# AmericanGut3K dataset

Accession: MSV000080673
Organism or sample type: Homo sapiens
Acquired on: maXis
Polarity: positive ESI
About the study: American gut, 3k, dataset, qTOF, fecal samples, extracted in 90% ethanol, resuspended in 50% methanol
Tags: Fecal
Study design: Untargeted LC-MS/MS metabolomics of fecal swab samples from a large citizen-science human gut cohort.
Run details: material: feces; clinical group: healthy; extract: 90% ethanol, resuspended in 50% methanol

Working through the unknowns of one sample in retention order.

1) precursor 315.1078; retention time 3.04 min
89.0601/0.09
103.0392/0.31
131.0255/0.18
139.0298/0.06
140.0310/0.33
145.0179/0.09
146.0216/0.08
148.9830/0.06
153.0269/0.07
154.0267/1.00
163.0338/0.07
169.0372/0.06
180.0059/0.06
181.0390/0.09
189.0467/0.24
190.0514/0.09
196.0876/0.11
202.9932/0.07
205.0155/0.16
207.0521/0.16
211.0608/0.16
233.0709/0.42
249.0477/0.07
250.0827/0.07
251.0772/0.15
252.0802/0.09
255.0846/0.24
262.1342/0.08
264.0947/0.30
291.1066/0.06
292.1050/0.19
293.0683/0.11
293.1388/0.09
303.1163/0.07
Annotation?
By mass alone: 103.0392 C4H7O3+, 89.0601 C4H9O2+. No confident formula. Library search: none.

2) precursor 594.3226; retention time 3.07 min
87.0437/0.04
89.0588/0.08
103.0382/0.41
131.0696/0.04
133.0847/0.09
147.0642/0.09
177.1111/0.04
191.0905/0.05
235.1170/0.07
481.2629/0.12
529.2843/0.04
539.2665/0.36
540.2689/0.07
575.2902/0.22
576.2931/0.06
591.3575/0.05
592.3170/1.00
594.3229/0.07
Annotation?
By mass alone: 103.0382 C4H7O3+, 89.0588 C4H9O2+. No confident formula. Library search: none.

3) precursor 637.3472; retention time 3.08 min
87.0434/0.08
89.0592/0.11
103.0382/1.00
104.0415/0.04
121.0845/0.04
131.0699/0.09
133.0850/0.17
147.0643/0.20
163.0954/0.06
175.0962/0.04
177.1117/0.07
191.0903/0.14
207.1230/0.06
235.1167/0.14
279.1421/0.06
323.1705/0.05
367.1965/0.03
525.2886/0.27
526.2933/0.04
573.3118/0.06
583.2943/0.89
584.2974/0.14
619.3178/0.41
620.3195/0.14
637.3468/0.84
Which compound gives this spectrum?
By mass alone: 103.0382 C4H7O3+, 89.0592 C4H9O2+, 87.0434 C4H7O2+. No confident formula. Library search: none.

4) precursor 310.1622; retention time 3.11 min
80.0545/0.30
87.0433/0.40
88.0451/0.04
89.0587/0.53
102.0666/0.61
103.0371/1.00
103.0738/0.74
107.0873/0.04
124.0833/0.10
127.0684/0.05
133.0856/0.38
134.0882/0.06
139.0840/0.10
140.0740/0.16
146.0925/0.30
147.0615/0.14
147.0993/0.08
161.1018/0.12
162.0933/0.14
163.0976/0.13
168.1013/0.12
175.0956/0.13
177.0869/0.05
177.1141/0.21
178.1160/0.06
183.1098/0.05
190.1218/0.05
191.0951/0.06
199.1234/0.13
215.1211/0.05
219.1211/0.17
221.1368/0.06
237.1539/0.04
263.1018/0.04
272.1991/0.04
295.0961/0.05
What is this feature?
By mass alone: 89.0587 C4H9O2+, 87.0433 C4H7O2+. Often a marker: 89.0587 (polyethylene glycol unit); isomers are possible. No confident formula. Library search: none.

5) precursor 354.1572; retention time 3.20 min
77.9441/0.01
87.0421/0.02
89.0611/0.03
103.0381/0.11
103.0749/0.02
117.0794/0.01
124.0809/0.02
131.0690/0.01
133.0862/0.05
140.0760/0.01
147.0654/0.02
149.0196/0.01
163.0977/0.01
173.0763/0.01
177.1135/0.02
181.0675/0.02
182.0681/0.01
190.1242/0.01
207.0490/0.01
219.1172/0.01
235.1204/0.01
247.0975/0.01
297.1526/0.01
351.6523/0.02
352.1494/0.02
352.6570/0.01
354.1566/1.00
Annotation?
By mass alone: 133.0862 C6H13O3+, 103.0381 C4H7O3+. Often a marker: 133.0862 (polyethylene glycol unit); isomers are possible. No confident formula. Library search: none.

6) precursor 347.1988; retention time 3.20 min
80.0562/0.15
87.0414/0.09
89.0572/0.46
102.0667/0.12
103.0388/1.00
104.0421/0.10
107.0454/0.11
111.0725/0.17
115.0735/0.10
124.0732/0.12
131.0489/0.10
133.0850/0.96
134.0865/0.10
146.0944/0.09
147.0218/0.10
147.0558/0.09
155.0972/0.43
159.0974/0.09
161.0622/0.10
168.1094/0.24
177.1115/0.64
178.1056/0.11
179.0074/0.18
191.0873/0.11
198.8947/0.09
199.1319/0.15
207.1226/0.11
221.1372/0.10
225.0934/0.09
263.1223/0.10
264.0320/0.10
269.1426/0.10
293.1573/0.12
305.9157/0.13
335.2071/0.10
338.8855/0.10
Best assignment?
By mass alone: 103.0388 C4H7O3+. No confident formula. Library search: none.

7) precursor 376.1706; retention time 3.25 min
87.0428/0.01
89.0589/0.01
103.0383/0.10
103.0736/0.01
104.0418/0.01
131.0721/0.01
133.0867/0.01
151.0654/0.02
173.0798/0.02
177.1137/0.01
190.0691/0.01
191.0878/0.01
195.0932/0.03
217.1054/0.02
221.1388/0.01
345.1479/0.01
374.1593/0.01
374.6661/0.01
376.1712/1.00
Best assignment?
By mass alone: 103.0383 C4H7O3+, 89.0589 C4H9O2+. No confident formula. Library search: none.

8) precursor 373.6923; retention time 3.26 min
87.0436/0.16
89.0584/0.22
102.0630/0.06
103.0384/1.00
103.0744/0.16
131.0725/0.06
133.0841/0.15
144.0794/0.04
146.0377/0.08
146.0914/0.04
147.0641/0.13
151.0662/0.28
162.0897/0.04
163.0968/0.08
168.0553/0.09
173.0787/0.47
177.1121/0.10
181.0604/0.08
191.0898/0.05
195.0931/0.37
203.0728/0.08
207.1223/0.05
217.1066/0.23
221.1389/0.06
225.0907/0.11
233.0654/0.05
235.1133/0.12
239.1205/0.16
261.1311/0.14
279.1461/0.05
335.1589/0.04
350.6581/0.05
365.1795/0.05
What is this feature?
By mass alone: 103.0384 C4H7O3+, 87.0436 C4H7O2+. No confident formula. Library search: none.

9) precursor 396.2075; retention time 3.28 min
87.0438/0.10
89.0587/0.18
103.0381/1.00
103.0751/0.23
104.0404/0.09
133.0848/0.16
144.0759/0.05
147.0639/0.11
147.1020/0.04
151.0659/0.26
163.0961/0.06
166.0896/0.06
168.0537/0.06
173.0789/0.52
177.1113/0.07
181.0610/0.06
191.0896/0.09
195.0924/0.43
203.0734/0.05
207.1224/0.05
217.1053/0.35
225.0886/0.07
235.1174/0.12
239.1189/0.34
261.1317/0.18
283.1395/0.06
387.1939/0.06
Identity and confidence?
By mass alone: 144.0759 C5H10N3O2+, 103.0381 C4H7O3+, 89.0587 C4H9O2+, 87.0438 C4H7O2+. Often a marker: 89.0587 (polyethylene glycol unit); isomers are possible. No confident formula. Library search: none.

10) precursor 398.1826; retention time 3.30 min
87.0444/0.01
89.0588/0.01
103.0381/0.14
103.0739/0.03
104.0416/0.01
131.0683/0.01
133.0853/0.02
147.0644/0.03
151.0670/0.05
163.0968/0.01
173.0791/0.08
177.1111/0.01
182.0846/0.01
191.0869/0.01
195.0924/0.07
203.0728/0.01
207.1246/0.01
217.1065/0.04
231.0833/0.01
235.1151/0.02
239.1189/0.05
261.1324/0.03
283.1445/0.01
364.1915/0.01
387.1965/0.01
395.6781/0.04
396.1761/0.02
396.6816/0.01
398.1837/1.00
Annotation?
Reads as magnesium adduct ion (MgC18H32NO5S+). (p = 0.53)

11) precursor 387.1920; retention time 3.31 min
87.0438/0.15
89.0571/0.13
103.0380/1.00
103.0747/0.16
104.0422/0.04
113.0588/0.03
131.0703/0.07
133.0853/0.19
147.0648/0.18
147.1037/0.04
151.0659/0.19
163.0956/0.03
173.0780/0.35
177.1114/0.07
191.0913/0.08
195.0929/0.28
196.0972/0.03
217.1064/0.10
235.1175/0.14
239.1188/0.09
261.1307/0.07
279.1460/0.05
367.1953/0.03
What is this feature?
Reads as magnesium adduct ion (MgC17H33NO5S+). (p = 0.57)

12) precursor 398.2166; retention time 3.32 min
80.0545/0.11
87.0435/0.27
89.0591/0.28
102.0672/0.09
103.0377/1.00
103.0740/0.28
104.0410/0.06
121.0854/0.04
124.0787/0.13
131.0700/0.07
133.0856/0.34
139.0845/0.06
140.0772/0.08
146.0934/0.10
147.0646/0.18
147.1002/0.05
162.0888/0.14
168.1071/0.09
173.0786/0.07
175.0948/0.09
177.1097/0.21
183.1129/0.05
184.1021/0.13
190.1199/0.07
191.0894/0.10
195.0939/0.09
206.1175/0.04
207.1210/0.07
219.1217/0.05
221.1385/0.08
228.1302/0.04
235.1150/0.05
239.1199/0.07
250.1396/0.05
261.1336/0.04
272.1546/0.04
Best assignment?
Reads as magnesium adduct ion (MgC16H37NO6Cl+). (p = 0.57)

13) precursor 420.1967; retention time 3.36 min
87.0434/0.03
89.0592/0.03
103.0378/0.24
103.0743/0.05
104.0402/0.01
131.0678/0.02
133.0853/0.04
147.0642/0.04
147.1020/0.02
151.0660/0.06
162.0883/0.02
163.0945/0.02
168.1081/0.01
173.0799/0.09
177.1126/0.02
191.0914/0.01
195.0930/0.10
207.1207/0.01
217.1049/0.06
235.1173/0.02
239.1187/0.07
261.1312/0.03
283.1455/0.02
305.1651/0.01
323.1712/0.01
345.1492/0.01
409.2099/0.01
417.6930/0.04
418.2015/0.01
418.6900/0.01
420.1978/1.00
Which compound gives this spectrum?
Reads as magnesium adduct ion (MgC16H33N4O5Cl+). (p = 0.52)

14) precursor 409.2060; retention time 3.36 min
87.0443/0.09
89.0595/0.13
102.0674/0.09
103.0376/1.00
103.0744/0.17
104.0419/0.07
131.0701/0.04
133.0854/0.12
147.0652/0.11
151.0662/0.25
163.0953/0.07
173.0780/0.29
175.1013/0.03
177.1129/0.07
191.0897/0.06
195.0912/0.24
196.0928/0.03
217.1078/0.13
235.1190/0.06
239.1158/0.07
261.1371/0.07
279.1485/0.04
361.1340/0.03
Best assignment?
By mass alone: 89.0595 C4H9O2+, 87.0443 C4H7O2+. No confident formula. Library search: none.

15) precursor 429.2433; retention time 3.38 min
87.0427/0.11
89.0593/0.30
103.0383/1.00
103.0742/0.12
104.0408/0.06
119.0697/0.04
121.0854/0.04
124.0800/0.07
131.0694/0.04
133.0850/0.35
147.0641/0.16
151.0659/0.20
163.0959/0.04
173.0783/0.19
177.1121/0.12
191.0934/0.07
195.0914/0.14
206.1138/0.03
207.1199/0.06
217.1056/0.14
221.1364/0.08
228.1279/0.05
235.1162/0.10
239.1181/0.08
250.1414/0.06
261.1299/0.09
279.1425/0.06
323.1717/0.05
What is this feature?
By mass alone: 103.0383 C4H7O3+, 89.0593 C4H9O2+. Often a marker: 89.0593 (polyethylene glycol unit); isomers are possible. No confident formula. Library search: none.

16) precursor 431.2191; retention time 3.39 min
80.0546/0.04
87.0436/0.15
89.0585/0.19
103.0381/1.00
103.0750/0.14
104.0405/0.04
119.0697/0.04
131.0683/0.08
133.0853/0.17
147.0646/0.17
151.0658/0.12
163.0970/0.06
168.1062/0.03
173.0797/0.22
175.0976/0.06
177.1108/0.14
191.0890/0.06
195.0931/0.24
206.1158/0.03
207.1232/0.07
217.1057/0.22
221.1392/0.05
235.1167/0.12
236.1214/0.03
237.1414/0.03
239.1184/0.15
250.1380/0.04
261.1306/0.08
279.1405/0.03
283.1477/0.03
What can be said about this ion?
By mass alone: 103.0381 C4H7O3+, 89.0585 C4H9O2+, 87.0436 C4H7O2+. Often a marker: 89.0585 (polyethylene glycol unit); isomers are possible. No confident formula. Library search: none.
